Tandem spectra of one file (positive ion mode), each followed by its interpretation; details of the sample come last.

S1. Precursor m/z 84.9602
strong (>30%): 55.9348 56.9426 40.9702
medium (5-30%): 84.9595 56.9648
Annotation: Likely inorganic or metal-containing ion. (p = 0.80).

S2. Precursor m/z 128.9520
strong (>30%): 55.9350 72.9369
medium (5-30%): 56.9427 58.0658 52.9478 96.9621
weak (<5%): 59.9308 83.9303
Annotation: Likely inorganic or metal-containing ion. (p = 0.80).

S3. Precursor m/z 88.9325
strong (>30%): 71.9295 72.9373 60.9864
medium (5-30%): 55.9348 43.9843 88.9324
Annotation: Likely inorganic or metal-containing ion. (p = 0.80).

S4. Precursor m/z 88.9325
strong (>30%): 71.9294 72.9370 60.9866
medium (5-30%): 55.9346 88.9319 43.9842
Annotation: Likely inorganic or metal-containing ion. (p = 0.80).

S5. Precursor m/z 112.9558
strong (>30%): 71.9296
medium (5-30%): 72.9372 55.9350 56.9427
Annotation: Likely inorganic or metal-containing ion. (p = 0.80).

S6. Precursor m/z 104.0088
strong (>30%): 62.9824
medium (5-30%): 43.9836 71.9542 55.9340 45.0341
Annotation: Likely inorganic or metal-containing ion. (p = 0.80).

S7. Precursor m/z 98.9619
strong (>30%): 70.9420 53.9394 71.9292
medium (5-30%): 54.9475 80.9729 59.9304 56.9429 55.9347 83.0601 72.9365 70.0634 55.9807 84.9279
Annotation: Likely inorganic or metal-containing ion. (p = 0.80).

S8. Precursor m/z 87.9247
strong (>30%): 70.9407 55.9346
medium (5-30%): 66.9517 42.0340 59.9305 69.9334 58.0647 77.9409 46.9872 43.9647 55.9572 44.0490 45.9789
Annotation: Likely inorganic or metal-containing ion. (p = 0.80).

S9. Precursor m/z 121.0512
strong (>30%): 121.0508 [precursor] 94.0403 [C4H4N3+ loss of HCN]
medium (5-30%): 67.0293 [C3H3N2+ loss of C2H2N2] 52.0187 [C3H2N+ loss of C2H3N3] 79.9420
weak (<5%): 60.9867 53.9388 92.9001
Annotation: [M+H]+ of C5H4N4, probably Purine, c1ncc2nc[nH]c2n1. Class: Diazines. (p = 0.80).
Structure candidates for C5H4N4 [M+H]+, most likely first: Purine, c1ncc2nc[nH]c2n1, p=0.80 | 4-aminopyrimidine-5-carbonitrile, N#Cc1cncnc1N, p=0.04 | 1H-pyrrolo[2,3-d]imidazol-5-imine, N=C1C=c2[nH]cnc2=N1, p=0.03 | not listed, p=0.13

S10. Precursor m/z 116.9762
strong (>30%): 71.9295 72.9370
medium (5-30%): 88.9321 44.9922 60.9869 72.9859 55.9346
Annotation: Likely inorganic or metal-containing ion. (p = 0.80).

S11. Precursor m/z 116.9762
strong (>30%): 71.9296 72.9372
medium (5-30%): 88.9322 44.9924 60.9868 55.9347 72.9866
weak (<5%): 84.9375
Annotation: Likely inorganic or metal-containing ion. (p = 0.80).

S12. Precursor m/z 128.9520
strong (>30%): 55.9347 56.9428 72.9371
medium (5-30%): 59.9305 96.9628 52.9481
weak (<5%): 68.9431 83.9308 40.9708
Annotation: Likely inorganic or metal-containing ion. (p = 0.80).

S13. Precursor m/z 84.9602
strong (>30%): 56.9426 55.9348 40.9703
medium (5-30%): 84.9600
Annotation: Likely inorganic or metal-containing ion. (p = 0.80).

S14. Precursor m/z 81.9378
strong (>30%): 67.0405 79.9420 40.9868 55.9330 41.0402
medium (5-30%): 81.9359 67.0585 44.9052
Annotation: Likely inorganic or metal-containing ion. (p = 0.80).

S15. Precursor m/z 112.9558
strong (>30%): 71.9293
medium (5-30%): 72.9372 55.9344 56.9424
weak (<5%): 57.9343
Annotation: Likely inorganic or metal-containing ion. (p = 0.80).

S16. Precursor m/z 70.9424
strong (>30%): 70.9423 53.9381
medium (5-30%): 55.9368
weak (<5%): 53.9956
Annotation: Likely inorganic or metal-containing ion. (p = 0.80).

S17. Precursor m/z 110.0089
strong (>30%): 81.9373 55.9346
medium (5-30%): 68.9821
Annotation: Likely inorganic or metal-containing ion. (p = 0.80).

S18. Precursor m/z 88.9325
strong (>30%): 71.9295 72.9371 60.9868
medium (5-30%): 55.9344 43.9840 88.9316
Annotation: Likely inorganic or metal-containing ion. (p = 0.80).

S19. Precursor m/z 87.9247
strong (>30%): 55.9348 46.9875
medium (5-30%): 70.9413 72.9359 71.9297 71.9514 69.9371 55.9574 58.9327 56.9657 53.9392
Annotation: Likely inorganic or metal-containing ion. (p = 0.80).

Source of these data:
Source: Homo sapiens
Instrument: 6545 Q-TOF LC/MS
Dose: 05 uL injection
Study: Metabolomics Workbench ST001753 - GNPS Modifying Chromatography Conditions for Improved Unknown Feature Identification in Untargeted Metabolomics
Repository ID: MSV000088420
